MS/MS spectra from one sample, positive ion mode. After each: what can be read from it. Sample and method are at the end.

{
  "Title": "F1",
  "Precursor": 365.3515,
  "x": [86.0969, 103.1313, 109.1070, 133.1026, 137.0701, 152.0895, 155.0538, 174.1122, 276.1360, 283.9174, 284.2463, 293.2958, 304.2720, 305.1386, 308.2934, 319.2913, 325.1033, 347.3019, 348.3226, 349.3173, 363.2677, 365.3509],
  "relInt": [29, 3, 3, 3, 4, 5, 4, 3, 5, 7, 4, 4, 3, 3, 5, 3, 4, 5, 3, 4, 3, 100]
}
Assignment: Precursor loses NH3 to 348.3226. Ranked ion formulas (unconfirmed): C23H45N2O+ (44% of fragment height). If right, neutral C23H44N2O, [M+H]+. Assuming C23H45N2O+: fragment formulas: 349.3173 C22H41N2O+, 348.3226 C23H42NO+, 308.2934 C20H38NO+, 293.2958 C19H37N2+, 133.1026 C10H13+, 86.0969 C5H12N+. Retention time: 337 s.

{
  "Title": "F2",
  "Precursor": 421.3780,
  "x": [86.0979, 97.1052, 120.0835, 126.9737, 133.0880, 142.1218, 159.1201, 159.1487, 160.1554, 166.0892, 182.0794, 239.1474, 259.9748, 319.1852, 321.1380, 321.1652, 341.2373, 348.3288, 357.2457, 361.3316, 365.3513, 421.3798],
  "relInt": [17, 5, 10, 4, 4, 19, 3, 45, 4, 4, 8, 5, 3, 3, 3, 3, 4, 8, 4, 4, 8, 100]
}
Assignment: Small ions: 160.1554 C6H18N5+, 86.0979 C5H12N+. Commonly read as 86.0979 (leucine or isoleucine immonium), though other structures fit. Ranked ion formulas (unconfirmed): C26H49N2O2+ (51% of fragment height). Retention time: 404 s.

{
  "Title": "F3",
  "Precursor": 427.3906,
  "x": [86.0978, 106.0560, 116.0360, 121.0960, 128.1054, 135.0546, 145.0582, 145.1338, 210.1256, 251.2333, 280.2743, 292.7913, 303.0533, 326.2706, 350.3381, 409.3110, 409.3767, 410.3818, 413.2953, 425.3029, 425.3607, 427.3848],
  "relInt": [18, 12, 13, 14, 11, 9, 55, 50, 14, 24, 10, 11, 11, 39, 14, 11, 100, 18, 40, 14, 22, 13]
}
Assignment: Likely formula C25H50N2O3 ([M+H]+, ion C25H51N2O3+). This scan alone may not settle the call. Retention time: 350 s.
Possible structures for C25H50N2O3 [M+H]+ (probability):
- CCCCCCC(O)CCCCCCCCCCC(=O)NCCCCCNC(C)=O (in silico): 0.11
- something else: 0.89
Annotated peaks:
- 86.0978: C5H12N+
- 121.0960: C4H13N2O2+
- 128.1054: C7H14NO+
- 145.1338: C7H17N2O+
- 251.2333: C17H31O+ (loss of C8H20N2O2)
- 326.2706: C19H36NO3+ (loss of C6H15N)
- 350.3381: C23H44NO+ (loss of C2H7NO2)
- 409.3767: C25H49N2O2+ (loss of H2O)
- 427.3848: precursor

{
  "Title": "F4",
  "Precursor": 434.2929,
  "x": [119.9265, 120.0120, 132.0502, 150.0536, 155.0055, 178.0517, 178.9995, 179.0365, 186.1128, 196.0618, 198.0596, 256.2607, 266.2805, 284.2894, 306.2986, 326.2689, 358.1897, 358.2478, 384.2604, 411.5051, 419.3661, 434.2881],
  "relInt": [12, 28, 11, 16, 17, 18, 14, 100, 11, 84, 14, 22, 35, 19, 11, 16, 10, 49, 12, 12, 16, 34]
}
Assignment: Tentative composition C22H44NO5S+. Retention time: 373 s.
Possible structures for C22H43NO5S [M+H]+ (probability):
- CCCCCCCCCCCCCCCC(=O)NC(CSCC(O)CO)C(=O)O: 0.22
- 4-ethylsulfonyl-2-(hexadecanoylamino)butanoic acid, CCCCCCCCCCCCCCCC(=O)NC(CCS(=O)(=O)CC)C(=O)O: 0.17
- CCCCCCCCCCCCCCCC(=O)NC(CSC(C)C(O)O)C(=O)O: 0.04
- something else: 0.57
Annotated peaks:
- 120.0120: C3H6NO2S+
- 150.0536: C8H8NO2+
- 178.0517: C6H12NO3S+
- 178.9995: C5H7O5S+
- 179.0365: C6H11O4S+
- 186.1128: C9H16NO3+
- 198.0596: C9H12NO2S+
- 256.2607: C16H34NO+ (loss of C6H10O4S)
- 266.2805: C18H36N+ (loss of C4H8O5S)
- 326.2689: C19H36NO3+ (loss of C3H8O2S)
- 434.2881: precursor

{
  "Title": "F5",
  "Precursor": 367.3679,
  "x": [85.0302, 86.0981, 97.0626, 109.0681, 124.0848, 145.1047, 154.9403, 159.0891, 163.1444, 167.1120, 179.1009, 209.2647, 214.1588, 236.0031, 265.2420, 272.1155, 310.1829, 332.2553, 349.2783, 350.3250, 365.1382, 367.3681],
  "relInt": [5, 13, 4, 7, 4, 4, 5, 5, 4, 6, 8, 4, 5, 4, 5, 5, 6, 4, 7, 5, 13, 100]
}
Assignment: Ion formula C23H47N2O+; adduct and structure open. This scan alone may not settle the call. Retention time: 355 s.

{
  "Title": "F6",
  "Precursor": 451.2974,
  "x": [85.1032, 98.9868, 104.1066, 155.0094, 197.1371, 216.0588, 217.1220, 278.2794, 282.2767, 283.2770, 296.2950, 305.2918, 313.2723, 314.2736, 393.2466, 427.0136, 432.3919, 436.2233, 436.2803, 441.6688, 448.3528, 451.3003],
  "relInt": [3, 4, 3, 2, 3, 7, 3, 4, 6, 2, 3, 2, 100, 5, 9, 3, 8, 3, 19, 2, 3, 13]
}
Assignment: Tentative composition C22H45NO6P+. What was isolated is the M+1 isotope of that ion. Retention time: 363 s.

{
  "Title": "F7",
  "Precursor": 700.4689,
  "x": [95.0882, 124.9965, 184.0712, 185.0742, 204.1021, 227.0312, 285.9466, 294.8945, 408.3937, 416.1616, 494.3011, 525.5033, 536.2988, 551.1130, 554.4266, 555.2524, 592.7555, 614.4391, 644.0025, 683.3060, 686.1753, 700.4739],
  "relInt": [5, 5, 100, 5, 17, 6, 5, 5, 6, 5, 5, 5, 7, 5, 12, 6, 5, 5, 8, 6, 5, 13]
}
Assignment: Tentative composition C36H72KNO7P+. This ion alone may not settle the call. Retention time: 386 s.
Annotated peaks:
- 204.1021: C12H14NO2+
- 416.1616: C17H32KNO6P+
- 494.3011: C22H50KNO6P+
- 700.4739: precursor

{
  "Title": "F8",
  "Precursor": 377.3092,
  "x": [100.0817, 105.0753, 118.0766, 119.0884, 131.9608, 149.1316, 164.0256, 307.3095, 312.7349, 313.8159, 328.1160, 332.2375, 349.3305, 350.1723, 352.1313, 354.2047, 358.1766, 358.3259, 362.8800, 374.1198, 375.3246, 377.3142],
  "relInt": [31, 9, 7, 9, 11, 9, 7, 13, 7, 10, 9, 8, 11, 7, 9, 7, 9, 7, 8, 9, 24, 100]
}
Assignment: Tentative composition C21H42N2NaO2+. This ion alone may not settle the call. Retention time: 372 s.

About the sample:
Species: Homo sapiens
Instrument: impact
Study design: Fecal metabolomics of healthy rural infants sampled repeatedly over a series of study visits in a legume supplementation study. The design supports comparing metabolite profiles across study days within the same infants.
Time: day 6
Method: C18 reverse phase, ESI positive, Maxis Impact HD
Material: feces
Extract: ethanol-water (9:1)
Clinical group: healthy
Study: Malawi Legume Study
